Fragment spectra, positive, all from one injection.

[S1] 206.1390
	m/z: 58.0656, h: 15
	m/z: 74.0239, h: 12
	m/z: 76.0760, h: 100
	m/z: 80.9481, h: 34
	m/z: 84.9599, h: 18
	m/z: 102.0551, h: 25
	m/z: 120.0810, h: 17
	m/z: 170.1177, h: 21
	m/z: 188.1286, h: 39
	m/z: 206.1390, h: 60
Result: Tentatively Dexpanthenol, CC(C)(CO)C(O)C(=O)NCCCO (C9H19NO4, [M+H]+). Likely class: Fatty Acyls. Observed at 0.5 min.
Assigned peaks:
m/z 58.0656 C3H8N+
m/z 74.0239 C2H4NO2+
m/z 76.0760 C3H10NO+
m/z 102.0551 C4H8NO2+
m/z 120.0810 C8H10N+ (loss of CH10O4)
m/z 170.1177 C9H16NO2+ (loss of 2 H2O)
m/z 188.1286 C9H18NO3+ (loss of H2O)
m/z 206.1390 C9H20NO4+ precursor
Candidates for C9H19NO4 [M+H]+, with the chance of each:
Dexpanthenol, CC(C)(CO)C(O)C(=O)NCCCO: 0.57
2,4-dihydroxy-2-(3-hydroxypropylamino)-3,3-dimethylbutanal, CC(C)(CO)C(O)(C=O)NCCCO: 0.03
not listed: 0.40

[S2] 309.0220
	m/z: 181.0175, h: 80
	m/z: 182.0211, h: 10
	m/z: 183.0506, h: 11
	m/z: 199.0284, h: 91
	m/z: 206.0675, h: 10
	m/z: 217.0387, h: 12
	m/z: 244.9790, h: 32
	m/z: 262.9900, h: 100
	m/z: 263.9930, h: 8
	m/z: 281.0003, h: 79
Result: Reads as calcium adduct ion (CaC11H13N2O4S+). Observed at 2.4 min.

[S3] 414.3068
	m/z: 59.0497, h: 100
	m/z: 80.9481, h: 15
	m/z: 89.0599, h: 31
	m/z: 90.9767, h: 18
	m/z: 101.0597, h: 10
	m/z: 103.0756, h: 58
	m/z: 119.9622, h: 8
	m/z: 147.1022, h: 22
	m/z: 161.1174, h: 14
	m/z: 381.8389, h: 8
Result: Tentatively 1,5-bis[2-[2-(2-methoxyethoxy)ethoxy]ethoxy]pentane, COCCOCCOCCOCCCCCOCCOCCOCCOC or a related isomer (C19H40O8, [M+NH4]+). Likely class: Organooxygen compounds. Observed at 3.2 min.
Assigned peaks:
m/z 59.0497 C3H7O+
m/z 89.0599 C4H9O2+
m/z 101.0597 C5H9O2+
m/z 103.0756 C5H11O2+
m/z 147.1022 C7H15O3+
m/z 161.1174 C8H17O3+

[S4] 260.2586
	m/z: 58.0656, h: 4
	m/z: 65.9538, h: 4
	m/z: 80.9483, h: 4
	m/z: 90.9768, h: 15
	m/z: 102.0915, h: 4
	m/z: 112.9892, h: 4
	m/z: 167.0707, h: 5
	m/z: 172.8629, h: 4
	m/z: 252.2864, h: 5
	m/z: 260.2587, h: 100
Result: By mass alone: 102.0915 C5H12NO+, 58.0656 C3H8N+. Observed at 3.7 min.

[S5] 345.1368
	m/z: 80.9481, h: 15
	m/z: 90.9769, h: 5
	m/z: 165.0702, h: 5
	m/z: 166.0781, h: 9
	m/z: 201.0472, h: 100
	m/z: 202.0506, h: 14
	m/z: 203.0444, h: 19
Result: Tentatively De(carboxymethoxy) cetirizine acetic acid, O=C(O)CN1CCN(C(c2ccccc2)c2ccc(Cl)cc2)CC1 (C19H21ClN2O2, [M+H]+). Likely class: Benzene and substituted derivatives. Observed at 3.8 min.
Assigned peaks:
m/z 165.0702 C13H9+
m/z 201.0472 C13H10Cl+
Candidates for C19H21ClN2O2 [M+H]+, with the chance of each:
De(carboxymethoxy) cetirizine acetic acid, O=C(O)CN1CCN(C(c2ccccc2)c2ccc(Cl)cc2)CC1: 0.55
not listed: 0.45
